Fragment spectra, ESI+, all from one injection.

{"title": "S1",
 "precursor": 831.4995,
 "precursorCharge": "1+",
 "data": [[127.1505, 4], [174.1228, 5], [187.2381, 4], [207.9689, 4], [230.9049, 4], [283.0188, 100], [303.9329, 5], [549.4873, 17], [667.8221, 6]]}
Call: Likely the lipid PI 32:1 (C41H77O13P, [M+Na]+). Estimated probability 0.80.
Peaks: m/z 283.0188 C6H13NaO9P+

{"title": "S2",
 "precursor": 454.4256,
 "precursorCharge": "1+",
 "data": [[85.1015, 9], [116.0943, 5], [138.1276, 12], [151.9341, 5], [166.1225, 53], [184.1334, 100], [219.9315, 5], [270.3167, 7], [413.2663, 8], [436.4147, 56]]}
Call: Tentatively 10-(octadecylamino)-10-oxodecanoic acid, CCCCCCCCCCCCCCCCCCNC(=O)CCCCCCCCC(=O)O or a related isomer (C28H55NO3, [M+H]+). Class: Fatty Acyls. Estimated probability 0.69.
Structure candidates for C28H55NO3 [M+H]+, most likely first: 69% 10-(octadecylamino)-10-oxodecanoic acid, CCCCCCCCCCCCCCCCCCNC(=O)CCCCCCCCC(=O)O | 31% not listed
Peaks: m/z 436.4147 C28H54NO2+ | m/z 270.3167 C18H40N+ | m/z 184.1334 C10H18NO2+ | m/z 166.1225 C10H16NO+ | m/z 138.1276 C9H16N+ | m/z 85.1015 C6H13+

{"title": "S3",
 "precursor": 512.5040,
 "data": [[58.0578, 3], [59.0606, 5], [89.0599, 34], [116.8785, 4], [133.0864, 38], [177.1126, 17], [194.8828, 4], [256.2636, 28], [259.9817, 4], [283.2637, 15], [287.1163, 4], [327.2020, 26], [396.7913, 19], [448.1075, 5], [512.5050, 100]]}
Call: Fragments with one fitting formula: 133.0864 C6H13O3+, 89.0599 C4H9O2+, 59.0606 C2H7N2+.

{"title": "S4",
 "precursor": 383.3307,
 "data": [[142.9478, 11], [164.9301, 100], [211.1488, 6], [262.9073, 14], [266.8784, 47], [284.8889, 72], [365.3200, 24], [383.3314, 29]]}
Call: Tentative composition C27H43O+. Another ion of the same compound would help confirm this. Some main peaks are unassigned, so the spectrum may be mixed.

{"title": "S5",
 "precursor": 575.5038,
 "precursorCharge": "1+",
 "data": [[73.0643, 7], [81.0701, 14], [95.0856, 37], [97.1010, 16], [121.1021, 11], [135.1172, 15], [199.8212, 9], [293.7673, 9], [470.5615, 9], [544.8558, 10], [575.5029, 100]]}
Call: Tentative composition C37H67O4+. Estimated probability 0.61.
Peaks: m/z 575.5029 precursor | m/z 135.1172 C10H15+ | m/z 121.1021 C9H13+ | m/z 97.1010 C7H13+ | m/z 95.0856 C7H11+ | m/z 81.0701 C6H9+ | m/z 73.0643 C4H9O+

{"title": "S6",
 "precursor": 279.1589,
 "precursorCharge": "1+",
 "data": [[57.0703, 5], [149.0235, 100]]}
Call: Likely formula C16H22O4 ([M+H]+, ion C16H23O4+). Class: Benzene and substituted derivatives. Estimated probability 0.79.
Structure candidates for C16H22O4 [M+H]+, most likely first: 47% Dibutyl phthalate, CCCCOC(=O)c1ccccc1C(=O)OCCCC | 9% Octyl hydrogen phthalate, CCCCCCCCOC(=O)c1ccccc1C(=O)O | 6% Diisobutyl phthalate, CC(C)COC(=O)c1ccccc1C(=O)OCC(C)C | 5% Butyl isobutyl phthalate, CCCCOC(=O)c1ccccc1C(=O)OCC(C)C | 33% not listed
Peaks: m/z 149.0235 C8H5O3+ | m/z 57.0703 C4H9+

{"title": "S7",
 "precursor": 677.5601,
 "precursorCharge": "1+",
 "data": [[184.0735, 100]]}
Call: Likely the lipid SM 32:0;O2 (C37H77N2O6P, [M+H]+). Estimated probability 0.88.
Peaks: m/z 184.0735 C5H15NO4P+

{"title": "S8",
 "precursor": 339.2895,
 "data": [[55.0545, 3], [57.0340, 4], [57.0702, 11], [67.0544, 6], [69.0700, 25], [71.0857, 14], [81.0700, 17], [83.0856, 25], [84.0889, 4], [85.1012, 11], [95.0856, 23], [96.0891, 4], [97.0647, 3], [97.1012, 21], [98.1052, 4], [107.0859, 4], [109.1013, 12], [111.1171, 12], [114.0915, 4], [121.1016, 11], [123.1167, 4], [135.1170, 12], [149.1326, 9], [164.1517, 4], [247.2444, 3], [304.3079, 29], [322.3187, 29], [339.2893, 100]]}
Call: Composition C21H39O3+; not identified further. Class: Glycerolipids. May be an in-source fragment. Estimated probability 1.00.
Peaks: m/z 339.2893 precursor | m/z 149.1326 C11H17+ | m/z 135.1170 C10H15+ | m/z 123.1167 C9H15+ | m/z 121.1016 C9H13+ | m/z 111.1171 C8H15+ | m/z 109.1013 C8H13+ | m/z 107.0859 C8H11+ | m/z 97.1012 C7H13+ | m/z 97.0647 C6H9O+ | m/z 95.0856 C7H11+ | m/z 85.1012 C6H13+ | m/z 83.0856 C6H11+ | m/z 81.0700 C6H9+ | m/z 71.0857 C5H11+ | m/z 69.0700 C5H9+ | m/z 67.0544 C5H7+ | m/z 57.0702 C4H9+ | m/z 57.0340 C3H5O+ | m/z 55.0545 C4H7+

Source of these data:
Source: Homo sapiens
MS platform: Thermo Q Exactive Orbitrap
Extract: butanol-methanol (1:1)
Method: positive polarity, reversed-phase C18
Strain: LNCaP AI
Material: LNCaP AI cells
Run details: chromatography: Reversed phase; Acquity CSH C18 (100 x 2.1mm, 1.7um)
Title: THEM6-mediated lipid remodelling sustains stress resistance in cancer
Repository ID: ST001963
